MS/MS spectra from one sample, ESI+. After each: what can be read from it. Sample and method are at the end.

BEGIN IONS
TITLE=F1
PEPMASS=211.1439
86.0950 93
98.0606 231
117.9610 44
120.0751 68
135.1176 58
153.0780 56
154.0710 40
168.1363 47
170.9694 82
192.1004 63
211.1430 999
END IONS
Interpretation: Ion C11H19N2O2+, likely [M+H]+ of C11H18N2O2; structure open. Estimated probability 0.84. tR 8.6 min.
Peak assignments: 211.1430 C11H19N2O2+ precursor; 153.0780 C8H11NO2+•; 135.1176 C10H15+; 98.0606 C5H8NO+; 86.0950 C5H12N+

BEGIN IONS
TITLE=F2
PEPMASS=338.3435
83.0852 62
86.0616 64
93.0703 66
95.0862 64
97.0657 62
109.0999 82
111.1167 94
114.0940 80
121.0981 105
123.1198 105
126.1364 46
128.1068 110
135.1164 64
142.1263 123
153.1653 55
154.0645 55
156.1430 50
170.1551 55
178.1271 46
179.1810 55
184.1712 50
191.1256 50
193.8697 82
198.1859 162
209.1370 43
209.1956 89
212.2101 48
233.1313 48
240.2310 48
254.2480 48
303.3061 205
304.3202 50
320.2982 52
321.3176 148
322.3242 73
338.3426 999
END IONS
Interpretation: Ion formula probably C22H44NO+. tR 7.8 min.

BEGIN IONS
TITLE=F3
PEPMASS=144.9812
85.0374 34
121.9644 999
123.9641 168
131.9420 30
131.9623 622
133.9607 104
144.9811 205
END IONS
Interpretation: Reads as inorganic or metal-containing ion. Estimated probability 0.80. tR 9.8 min.

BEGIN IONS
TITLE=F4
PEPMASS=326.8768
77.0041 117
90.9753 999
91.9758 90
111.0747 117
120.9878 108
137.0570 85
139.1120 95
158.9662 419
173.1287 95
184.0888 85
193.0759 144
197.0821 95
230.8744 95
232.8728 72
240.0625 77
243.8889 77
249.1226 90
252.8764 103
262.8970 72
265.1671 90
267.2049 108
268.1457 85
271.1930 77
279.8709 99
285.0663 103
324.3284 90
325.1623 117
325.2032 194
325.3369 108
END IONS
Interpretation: Likely salt cluster ion: C2H4O4Cl2F3Na3K+. This scan alone may not settle the call. Estimated probability 0.95. tR 9.9 min.

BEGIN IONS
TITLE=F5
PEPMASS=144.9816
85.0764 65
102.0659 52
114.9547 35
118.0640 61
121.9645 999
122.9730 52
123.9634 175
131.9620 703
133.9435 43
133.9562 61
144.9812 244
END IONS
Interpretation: Reads as inorganic or metal-containing ion. Estimated probability 0.80. tR 9.3 min.

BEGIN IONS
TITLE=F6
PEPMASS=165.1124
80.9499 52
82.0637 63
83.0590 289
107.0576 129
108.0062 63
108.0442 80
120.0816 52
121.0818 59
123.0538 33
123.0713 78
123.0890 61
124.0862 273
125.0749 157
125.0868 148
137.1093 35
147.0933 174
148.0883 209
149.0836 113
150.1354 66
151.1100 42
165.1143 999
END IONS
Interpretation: Composition C8H13N4+; not identified further. This scan alone may not settle the call. tR 9.9 min.

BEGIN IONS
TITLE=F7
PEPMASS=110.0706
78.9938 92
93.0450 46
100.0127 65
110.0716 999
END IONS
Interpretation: Ion formula probably C5H8N3+. This scan alone may not settle the call. tR 9.9 min.

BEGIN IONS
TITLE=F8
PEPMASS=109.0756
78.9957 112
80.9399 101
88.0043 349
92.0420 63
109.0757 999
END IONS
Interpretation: Ion C6H9N2+, likely [M+H]+ of C6H8N2; structure open. tR 9.7 min.

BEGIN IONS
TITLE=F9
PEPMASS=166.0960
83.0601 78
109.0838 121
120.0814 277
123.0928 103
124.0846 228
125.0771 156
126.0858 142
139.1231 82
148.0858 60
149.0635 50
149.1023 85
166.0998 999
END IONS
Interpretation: Neutral losses: H2O to 148.0858, C2H2O to 124.0846. Small ions: 83.0601 C4H7N2+. No formula scored well. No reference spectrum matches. tR 9.6 min.

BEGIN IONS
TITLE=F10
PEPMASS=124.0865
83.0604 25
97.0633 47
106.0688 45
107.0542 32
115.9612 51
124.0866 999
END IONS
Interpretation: Composition C6H10N3+; not identified further. This scan alone may not settle the call. tR 7.9 min.

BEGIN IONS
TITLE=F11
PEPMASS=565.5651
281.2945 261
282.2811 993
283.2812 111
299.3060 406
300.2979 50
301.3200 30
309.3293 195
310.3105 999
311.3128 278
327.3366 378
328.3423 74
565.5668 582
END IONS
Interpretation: Likely N-[2-(hexadecanoylamino)ethyl]octadecanamide, CCCCCCCCCCCCCCCCCC(=O)NCCNC(=O)CCCCCCCCCCCCCCC or a close isomer (C36H72N2O2, [M+H]+). Class: Fatty Acyls. This scan alone may not settle the call. Estimated probability 0.73. tR 9.5 min.
Peak assignments: 565.5668 C36H73N2O2+ precursor; 327.3366 C20H43N2O+; 310.3105 C20H40NO+; 299.3060 C18H39N2O+; 281.2945 C18H37N2+
Candidates for C36H72N2O2 [M+H]+, with the chance of each: 0.73 N-[2-(hexadecanoylamino)ethyl]octadecanamide, CCCCCCCCCCCCCCCCCC(=O)NCCNC(=O)CCCCCCCCCCCCCCC; 0.27 none of these

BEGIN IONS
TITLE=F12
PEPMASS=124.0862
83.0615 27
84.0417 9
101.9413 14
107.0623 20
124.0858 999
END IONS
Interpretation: Composition C6H10N3+; not identified further. This scan alone may not settle the call. tR 9.8 min.

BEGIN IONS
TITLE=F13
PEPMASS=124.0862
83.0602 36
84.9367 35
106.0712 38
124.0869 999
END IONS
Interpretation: Composition C6H10N3+; not identified further. This scan alone may not settle the call. tR 7.6 min.

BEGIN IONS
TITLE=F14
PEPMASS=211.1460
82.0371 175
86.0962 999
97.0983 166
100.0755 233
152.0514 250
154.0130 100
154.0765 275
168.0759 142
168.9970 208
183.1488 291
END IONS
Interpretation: No formula scored well. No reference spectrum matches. tR 8.1 min.

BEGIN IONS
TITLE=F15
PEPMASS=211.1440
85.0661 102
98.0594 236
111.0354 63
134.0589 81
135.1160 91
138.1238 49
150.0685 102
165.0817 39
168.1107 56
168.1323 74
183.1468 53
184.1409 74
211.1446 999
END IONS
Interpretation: Ion formula probably C11H19N2O2+. This scan alone may not settle the call. tR 9.2 min.

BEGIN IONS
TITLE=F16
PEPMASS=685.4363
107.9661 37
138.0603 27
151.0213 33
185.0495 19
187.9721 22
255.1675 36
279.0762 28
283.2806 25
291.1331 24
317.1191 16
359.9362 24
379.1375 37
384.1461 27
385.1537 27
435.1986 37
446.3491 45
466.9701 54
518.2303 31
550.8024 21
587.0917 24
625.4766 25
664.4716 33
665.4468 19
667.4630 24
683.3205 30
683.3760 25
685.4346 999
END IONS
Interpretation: Ion formula probably C42H63NaO4P+. This scan alone may not settle the call. tR 9.6 min.

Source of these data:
Species named by the depositors: Homo sapiens
Mass spectrometer: maXis
Extract: SPE, 100% methanol elution
Method: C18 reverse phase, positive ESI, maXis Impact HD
Strain: Enterococcus faecalis TUSoD Ef11
Setting: aerobic
Material: culture supernatant
Medium: reinforced clostridial medium
Study: HMP cultures full set
Keywords: bacteria, cultures, gut
Repository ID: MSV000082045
